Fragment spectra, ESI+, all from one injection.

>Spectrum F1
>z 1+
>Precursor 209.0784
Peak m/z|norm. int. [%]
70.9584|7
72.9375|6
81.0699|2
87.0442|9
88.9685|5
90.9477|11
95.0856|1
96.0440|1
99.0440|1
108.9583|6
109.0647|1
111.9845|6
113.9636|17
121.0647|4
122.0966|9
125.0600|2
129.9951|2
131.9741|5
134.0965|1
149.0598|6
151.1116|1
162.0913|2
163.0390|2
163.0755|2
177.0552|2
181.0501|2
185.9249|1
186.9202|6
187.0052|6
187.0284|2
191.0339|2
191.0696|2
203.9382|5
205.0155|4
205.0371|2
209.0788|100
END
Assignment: Composition C9H14NaO4+; not identified further. This ion alone may not settle the call. Observed at 0.7 min.

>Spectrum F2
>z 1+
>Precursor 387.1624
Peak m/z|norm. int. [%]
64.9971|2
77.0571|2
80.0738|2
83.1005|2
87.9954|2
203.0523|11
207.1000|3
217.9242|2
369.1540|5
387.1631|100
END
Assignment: Best ion formula, uncertain: C16H28NaO9+. (p = 0.73). Observed at 0.7 min.
Fragment ions: m/z 203.0523 C6H12NaO6+ (loss of C10H16O3); m/z 207.1000 C10H16NaO3+ (loss of C6H12O6); m/z 369.1540 C16H26NaO8+ (loss of H2O); m/z 387.1631 precursor

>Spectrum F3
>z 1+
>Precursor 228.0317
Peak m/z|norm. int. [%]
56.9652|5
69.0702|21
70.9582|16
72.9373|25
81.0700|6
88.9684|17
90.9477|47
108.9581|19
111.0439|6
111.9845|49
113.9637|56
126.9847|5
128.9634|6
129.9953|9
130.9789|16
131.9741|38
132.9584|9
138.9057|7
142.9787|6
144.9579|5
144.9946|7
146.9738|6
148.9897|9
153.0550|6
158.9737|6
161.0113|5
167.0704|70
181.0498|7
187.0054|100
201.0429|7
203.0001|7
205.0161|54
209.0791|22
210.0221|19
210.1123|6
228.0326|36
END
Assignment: Likely iron adduct ion: FeC8H14NO3+. (p = 0.83). Observed at 0.7 min.

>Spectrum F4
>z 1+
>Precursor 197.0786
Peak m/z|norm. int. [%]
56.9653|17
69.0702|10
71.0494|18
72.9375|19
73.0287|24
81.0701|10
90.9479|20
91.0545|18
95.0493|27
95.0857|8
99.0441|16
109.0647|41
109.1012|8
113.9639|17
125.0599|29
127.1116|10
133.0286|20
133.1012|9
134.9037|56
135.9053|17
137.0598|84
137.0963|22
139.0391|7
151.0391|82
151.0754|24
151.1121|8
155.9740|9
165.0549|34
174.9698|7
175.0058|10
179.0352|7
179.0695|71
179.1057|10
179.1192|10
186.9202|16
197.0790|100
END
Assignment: Best ion formula, uncertain: C8H14NaO4+. The call may need more than this one scan. Observed at 0.7 min.

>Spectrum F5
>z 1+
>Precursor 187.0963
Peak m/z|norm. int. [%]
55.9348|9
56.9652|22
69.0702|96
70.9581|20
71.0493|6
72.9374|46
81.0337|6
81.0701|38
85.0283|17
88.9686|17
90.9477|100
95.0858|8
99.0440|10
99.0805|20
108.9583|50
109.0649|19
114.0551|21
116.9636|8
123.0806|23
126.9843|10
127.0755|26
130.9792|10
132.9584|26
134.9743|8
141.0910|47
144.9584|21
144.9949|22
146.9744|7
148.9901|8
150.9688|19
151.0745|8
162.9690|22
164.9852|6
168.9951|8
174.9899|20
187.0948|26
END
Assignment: Ion C9H15O4+, likely [M+H]+ of C9H14O4; structure open. Observed at 0.7 min.

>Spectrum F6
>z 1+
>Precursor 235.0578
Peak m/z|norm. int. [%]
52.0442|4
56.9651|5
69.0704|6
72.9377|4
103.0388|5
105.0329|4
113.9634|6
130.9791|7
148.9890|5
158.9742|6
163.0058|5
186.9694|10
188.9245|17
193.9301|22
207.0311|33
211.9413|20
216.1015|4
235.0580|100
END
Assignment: Reads as siloxane background ion. A better scan would help confirm this. (p = 0.93). Observed at 0.7 min.

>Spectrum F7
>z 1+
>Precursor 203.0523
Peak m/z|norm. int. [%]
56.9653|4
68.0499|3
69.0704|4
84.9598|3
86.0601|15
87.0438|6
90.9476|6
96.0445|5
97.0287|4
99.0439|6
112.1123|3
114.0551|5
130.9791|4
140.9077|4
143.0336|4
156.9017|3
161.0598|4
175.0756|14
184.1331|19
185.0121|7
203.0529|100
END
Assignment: By mass alone: 96.0445 C5H6NO+, 87.0438 C4H7O2+. Observed at 0.7 min.

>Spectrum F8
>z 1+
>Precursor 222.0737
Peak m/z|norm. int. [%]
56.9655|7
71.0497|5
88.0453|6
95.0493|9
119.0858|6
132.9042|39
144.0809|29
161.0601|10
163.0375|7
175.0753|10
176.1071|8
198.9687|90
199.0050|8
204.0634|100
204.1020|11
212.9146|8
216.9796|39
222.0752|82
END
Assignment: Losses from the precursor: H2O to 204.0634. By mass alone: 95.0493 C6H7O+, 71.0497 C4H7O+. Observed at 0.7 min.

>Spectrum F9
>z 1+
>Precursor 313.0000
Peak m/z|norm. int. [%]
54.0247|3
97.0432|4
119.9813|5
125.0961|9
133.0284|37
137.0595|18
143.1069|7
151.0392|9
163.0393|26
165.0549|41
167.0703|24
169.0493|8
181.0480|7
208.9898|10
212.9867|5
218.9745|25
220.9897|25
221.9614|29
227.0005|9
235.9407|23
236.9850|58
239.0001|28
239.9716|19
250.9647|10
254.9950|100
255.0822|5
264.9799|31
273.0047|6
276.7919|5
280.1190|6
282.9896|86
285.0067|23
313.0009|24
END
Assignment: Reads as metal adduct ion. (p = 0.53). Observed at 0.8 min.

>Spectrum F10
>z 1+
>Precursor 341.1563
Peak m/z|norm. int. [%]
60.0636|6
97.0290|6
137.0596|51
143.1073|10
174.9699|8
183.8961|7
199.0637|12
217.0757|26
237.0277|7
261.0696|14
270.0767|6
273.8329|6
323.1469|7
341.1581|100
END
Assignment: Losses from the precursor: H2O to 323.1469. By mass alone: 143.1073 C8H15O2+, 97.0290 C5H5O2+. Observed at 0.8 min.

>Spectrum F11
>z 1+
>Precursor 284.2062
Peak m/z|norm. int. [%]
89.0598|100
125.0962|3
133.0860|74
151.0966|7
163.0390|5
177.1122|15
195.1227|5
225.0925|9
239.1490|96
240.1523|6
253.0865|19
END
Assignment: [M+NH4]+ of C12H26O6; best candidate, uncertain: 3,6,9,12,15-Pentaoxaheptadecan-1-ol, CCOCCOCCOCCOCCOCCO. Class: Organooxygen compounds. (p = 0.54). Observed at 0.8 min.
Fragment ions: m/z 89.0598 C4H9O2+ (loss of C8H21NO4); m/z 133.0860 C6H13O3+ (loss of C6H17NO3); m/z 151.0966 C6H15O4+ (loss of C6H15NO2); m/z 195.1227 C8H19O5+ (loss of C4H11NO); m/z 239.1490 C10H23O6+ (loss of C2H7N)
Structure candidates for C12H26O6 [M+NH4]+, most likely first: 3,6,9,12,15-Pentaoxaheptadecan-1-ol, CCOCCOCCOCCOCCOCCO: 54%; other: 46%

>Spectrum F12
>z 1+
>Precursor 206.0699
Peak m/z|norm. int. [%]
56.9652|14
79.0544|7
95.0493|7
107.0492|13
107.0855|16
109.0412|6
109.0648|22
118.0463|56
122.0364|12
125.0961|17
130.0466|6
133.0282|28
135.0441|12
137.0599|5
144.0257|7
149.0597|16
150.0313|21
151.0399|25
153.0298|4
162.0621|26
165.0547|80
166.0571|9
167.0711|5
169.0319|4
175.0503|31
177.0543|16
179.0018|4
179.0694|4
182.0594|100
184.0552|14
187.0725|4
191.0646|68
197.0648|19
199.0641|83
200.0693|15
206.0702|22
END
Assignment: Likely calcium adduct ion: CaC7H15N2ONa+. (p = 0.53). Observed at 0.8 min.

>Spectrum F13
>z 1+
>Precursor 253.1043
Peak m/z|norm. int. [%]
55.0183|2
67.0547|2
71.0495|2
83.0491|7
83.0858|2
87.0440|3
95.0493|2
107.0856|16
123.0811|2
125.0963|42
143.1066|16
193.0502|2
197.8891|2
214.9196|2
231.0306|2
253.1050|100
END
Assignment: By mass alone: 125.0963 C8H13O+, 107.0856 C8H11+, 95.0493 C6H7O+, 87.0440 C4H7O2+, 83.0858 C6H11+, 71.0495 C4H7O+. Ranked ion formulas (unconfirmed): C11H18NaO5+, score 0.16. Observed at 0.8 min.

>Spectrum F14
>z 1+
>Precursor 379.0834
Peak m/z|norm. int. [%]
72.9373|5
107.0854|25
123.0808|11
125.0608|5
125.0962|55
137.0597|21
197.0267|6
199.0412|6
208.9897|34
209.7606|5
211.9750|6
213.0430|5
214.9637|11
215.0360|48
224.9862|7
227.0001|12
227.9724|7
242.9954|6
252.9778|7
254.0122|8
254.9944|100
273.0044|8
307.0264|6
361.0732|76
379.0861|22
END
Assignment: Losses from the precursor: H2O to 361.0732. By mass alone: 125.0962 C8H13O+, 123.0808 C8H11O+, 107.0854 C8H11+. Observed at 0.8 min.

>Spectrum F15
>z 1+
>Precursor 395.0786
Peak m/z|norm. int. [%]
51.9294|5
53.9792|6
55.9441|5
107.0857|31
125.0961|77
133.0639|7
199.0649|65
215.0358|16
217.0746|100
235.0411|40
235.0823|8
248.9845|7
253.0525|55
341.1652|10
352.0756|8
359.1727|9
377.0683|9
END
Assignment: By mass alone: 107.0857 C8H11+. Observed at 0.8 min.

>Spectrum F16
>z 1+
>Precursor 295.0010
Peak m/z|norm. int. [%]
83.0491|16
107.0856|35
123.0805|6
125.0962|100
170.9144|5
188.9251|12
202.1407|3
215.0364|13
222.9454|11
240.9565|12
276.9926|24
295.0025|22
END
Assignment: Unknown. Observed at 0.8 min.

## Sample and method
MS platform: Q Exactive
This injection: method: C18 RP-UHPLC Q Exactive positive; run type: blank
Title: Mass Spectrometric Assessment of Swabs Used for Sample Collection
